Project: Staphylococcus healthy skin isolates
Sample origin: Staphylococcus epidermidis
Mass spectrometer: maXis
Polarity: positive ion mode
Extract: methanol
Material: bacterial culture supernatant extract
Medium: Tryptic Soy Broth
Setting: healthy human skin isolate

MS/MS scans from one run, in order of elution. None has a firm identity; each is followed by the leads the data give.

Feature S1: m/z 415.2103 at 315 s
large [over 25%]:
119.084 [C9H11+]
small [up to 25%]:
105.064 107.087 [C8H11+] 108.085 117.074 120.089 136.938 151.077 197.162 220.128 281.140 [C15H21O5+] 305.137 [C17H21O5+] 369.070 415.208 [precursor]
What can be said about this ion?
Best ion formula, uncertain: C24H31O6+. (p = 0.61)

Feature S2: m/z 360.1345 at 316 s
large [over 25%]:
185.069 [C11H9N2O+] 314.131 [C20H16N3O+] 360.134 [precursor]
small [up to 25%]:
166.057 167.064 186.073 213.070 [C17H9+] 281.150 296.121 [C20H14N3+] 308.135 314.089 [C19H12N3O2+] 315.118 337.080 358.302
Identity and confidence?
[M+H]+ of C21H17N3O3, probably O=C(NC(Cc1ccccc1)C(=O)O)c1nccc2c1[nH]c1ccccc12. Class: Carboxylic acids and derivatives. (p = 0.71).
Possible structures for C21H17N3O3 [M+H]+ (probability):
- O=C(NC(Cc1ccccc1)C(=O)O)c1nccc2c1[nH]c1ccccc12: 0.71
- other: 0.29

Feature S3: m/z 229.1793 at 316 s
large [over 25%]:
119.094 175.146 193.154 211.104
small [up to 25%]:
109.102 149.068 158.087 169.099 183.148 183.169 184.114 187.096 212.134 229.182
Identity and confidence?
The ion is C13H25O3+. This scan alone may not settle the call. Some main peaks are unassigned, so the spectrum may be mixed.

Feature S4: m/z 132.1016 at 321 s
large [over 25%]:
86.095 [C5H12N+] 132.103 [precursor]
small [up to 25%]:
96.032
What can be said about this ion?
Ion C6H14NO2+, likely [M+H]+ of C6H13NO2; structure open. This scan alone may not settle the call. (p = 0.92).
Possible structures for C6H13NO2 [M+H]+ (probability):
- Leucine, CC(C)CC(N)C(=O)O: 0.45
- Isoleucine, CCC(C)C(N)C(=O)O: 0.07
- other: 0.48

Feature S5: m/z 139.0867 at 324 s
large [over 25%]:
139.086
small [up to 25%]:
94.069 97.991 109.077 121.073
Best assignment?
Ion C7H11N2O+, likely [M+H]+ of C7H10N2O; structure open.

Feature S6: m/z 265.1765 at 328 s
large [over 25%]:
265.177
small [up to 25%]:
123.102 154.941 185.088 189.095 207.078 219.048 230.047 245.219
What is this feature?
Best ion formula, uncertain: C14H26NaO3+. Another ion of the same compound would help confirm this.

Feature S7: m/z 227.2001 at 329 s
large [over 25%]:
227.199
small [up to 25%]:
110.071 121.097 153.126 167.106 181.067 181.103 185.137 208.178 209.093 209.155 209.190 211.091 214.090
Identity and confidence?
Tentatively the lipid FA 14:1 (C14H26O2, [M+H]+).

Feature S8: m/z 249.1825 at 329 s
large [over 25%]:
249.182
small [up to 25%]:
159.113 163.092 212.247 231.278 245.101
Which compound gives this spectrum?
Best ion formula, uncertain: C14H26NaO2+. Another ion of the same compound would help confirm this.

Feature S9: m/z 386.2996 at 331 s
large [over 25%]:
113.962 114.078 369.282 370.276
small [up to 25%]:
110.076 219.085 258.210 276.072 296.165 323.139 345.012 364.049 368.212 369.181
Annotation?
Best ion formula, uncertain: C20H40N3O4+. This scan alone may not settle the call. Some main peaks are unassigned, so the spectrum may be mixed.

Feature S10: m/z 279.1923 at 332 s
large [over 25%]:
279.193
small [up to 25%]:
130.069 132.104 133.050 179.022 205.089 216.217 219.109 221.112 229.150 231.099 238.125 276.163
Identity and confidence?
Best ion formula, uncertain: C15H28NaO3+. Another ion of the same compound would help confirm this.

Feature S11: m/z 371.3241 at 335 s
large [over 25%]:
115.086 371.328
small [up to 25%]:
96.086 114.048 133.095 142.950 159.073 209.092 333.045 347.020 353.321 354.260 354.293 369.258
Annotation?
Best ion formula, uncertain: C21H43N2O3+.

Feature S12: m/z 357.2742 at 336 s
large [over 25%]:
129.067 [C5H9N2O2+] 130.051 [C5H8NO3+] 357.272 [precursor]
small [up to 25%]:
95.084 [C7H11+] 101.071 [C4H9N2O+] 129.046 [C8H5N2+] 147.051 147.077 [C5H11N2O3+] 211.209 228.217 228.234 [C14H30NO+] 293.251 311.265 340.238
What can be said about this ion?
[M+H]+ of C19H36N2O4; a weak lead is Gln-C14:0, CCCCCCCCCCCCCC(=O)NC(CCC(N)=O)C(=O)O or something close to it. Class: Carboxylic acids and derivatives. (p = 0.52).
Possible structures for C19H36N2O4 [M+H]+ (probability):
- Gln-C14:0, CCCCCCCCCCCCCC(=O)NC(CCC(N)=O)C(=O)O: 0.52
- 2-amino-5-oxo-5-(tetradecanoylamino)pentanoic acid, CCCCCCCCCCCCCC(=O)NC(=O)CCC(N)C(=O)O: 0.06
- other: 0.42

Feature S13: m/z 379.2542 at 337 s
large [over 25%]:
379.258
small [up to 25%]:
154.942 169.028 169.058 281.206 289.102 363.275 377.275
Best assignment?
Best ion formula, uncertain: C19H36N2NaO4+. Another ion of the same compound would help confirm this.

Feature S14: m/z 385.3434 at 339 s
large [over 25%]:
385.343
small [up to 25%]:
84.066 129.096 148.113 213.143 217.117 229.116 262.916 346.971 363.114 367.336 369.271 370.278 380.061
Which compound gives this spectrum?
Best ion formula, uncertain: C22H45N2O3+. This scan alone may not settle the call.

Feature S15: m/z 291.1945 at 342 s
large [over 25%]:
249.184 [C16H25O2+] 291.195 [precursor]
small [up to 25%]:
120.090 174.136 202.134 219.138 [C14H19O2+] 233.157 234.132 234.162 243.182 250.184 251.132 266.861 289.121
Annotation?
The ion is C18H27O3+. This scan alone may not settle the call. (p = 0.92).
Possible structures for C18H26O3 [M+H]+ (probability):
- Octinoxate, CCCCC(CC)COC(=O)C=Cc1ccc(OC)cc1: 0.12
- COc1cc(C)c(OC(C)=O)c2c1C(C)CCC2C(C)C: 0.03
- other: 0.85

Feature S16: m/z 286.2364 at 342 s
large [over 25%]:
86.098 [C5H12N+] 132.101 [C6H14NO2+] 286.240 [precursor]
small [up to 25%]:
96.078 132.064 [C5H10NO3+] 133.108 155.140 194.120 214.116 215.193 240.225 251.209 268.232 269.239
What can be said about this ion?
Ion C16H32NO3+, likely [M+H]+ of C16H31NO3; structure open. This scan alone may not settle the call. (p = 0.90).
Possible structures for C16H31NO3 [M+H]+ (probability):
- Leu-C10:0, CCCCCCCCCC(=O)NC(CC(C)C)C(=O)O: 0.08
- 2-(decanoylamino)-3-methylpentanoic acid, CCCCCCCCCC(=O)NC(C(=O)O)C(C)CC (in silico): 0.08
- 2-(decanoylamino)hexanoic acid, CCCCCCCCCC(=O)NC(CCCC)C(=O)O: 0.04
- other: 0.80

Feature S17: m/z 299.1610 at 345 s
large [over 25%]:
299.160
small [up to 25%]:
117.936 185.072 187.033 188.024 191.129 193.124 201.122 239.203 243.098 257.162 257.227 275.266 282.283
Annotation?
Best ion formula, uncertain: C17H24NaO3+. Another ion of the same compound would help confirm this.

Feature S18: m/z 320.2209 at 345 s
large [over 25%]:
120.080 [C8H10N+] 166.087 [C9H12NO2+]
small [up to 25%]:
95.082 121.079 131.044 166.059 167.082 274.210 277.134 290.062 299.097 317.084 317.112 318.245
Identity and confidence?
Tentatively Phe-C10:0, CCCCCCCCCC(=O)NC(Cc1ccccc1)C(=O)O (C19H29NO3, [M+H]+). Class: Carboxylic acids and derivatives. This scan alone may not settle the call. (p = 0.59).
Possible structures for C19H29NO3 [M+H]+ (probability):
- Phe-C10:0, CCCCCCCCCC(=O)NC(Cc1ccccc1)C(=O)O: 0.59
- other: 0.41

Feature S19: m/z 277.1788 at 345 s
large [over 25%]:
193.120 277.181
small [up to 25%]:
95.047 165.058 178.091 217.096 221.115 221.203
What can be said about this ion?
Best ion formula, uncertain: C17H25O3+. This scan alone may not settle the call.

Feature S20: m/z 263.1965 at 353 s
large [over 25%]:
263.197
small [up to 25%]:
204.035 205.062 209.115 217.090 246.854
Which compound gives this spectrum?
Best ion formula, uncertain: C15H28NaO2+. Another ion of the same compound would help confirm this.

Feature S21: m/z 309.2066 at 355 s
large [over 25%]:
115.041 [C5H7O3+] 221.116 [C13H17O3+] 253.146 [C14H21O4+] 277.179 [C17H25O3+] 309.204 [precursor]
small [up to 25%]:
87.045 [C4H7O2+] 115.023 175.110 [C12H15O+] 193.121 [C12H17O2+] 203.112 211.145 [C16H19+] 222.129 254.152 278.174
What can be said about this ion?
Best ion formula, uncertain: C18H29O4+. (p = 0.57).
Possible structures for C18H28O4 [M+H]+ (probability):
- methyl 2,4-dibutoxy-5-ethylbenzoate, CCCCOc1cc(OCCCC)c(C(=O)OC)cc1CC: 0.15
- COC(=O)CCCC(C)(C)c1cc(O)c(C(C)(C)C)cc1O: 0.03
- COCOc1c(C)c2c(c(C)c1CCCO)OC(C)(C)CC2: 0.03
- other: 0.79

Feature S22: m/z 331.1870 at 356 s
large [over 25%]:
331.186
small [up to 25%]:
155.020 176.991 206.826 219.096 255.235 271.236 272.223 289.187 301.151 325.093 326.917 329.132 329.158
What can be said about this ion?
Best ion formula, uncertain: C18H28NaO4+. Another ion of the same compound would help confirm this.

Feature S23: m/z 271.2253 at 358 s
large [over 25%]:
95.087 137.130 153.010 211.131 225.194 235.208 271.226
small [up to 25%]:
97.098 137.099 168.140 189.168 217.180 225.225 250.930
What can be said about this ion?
Best ion formula, uncertain: C16H31O3+. This scan alone may not settle the call. Some main peaks are unassigned, so the spectrum may be mixed.

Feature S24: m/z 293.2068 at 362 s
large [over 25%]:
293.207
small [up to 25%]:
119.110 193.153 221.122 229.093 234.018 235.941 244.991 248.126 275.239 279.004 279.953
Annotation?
Best ion formula, uncertain: C18H29O3+. This scan alone may not settle the call.

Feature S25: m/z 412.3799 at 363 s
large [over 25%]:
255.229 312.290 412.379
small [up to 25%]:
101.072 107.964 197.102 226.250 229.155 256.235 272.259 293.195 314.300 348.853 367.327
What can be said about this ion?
The ion is C25H50NO3+. This scan alone may not settle the call.

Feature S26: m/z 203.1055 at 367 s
large [over 25%]:
161.097 [C11H13O+] 188.068
small [up to 25%]:
143.994 145.062 146.050 155.119 156.106 161.056 161.206
What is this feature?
Ion C13H15O2+, likely [M+H]+ of C13H14O2; structure open. This scan alone may not settle the call. (p = 0.89).
Possible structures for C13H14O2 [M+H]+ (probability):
- octadecanoyl-[ACP], C=C(C)C1Cc2cc(C(C)=O)ccc2O1: 0.44
- CC(=O)c1ccc2c(c1)C=CC(C)(C)O2: 0.03
- 1-(2-ethenyl-2-methyl-3H-1-benzofuran-5-yl)ethanone, C=CC1(C)Cc2cc(C(C)=O)ccc2O1: 0.03
- other: 0.50

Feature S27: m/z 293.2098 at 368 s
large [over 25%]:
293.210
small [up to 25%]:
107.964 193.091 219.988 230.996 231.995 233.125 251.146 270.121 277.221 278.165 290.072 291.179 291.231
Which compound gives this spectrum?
Best ion formula, uncertain: C18H29O3+. This scan alone may not settle the call.

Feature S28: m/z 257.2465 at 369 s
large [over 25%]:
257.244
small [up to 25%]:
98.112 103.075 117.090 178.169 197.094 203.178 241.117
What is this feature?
Ion C16H33O2+, likely [M+H]+ of C16H32O2; structure open.

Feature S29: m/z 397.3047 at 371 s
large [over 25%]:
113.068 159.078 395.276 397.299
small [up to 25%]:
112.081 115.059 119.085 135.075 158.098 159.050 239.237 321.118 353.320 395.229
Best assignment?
The ion is C22H41N2O4+. This scan alone may not settle the call.
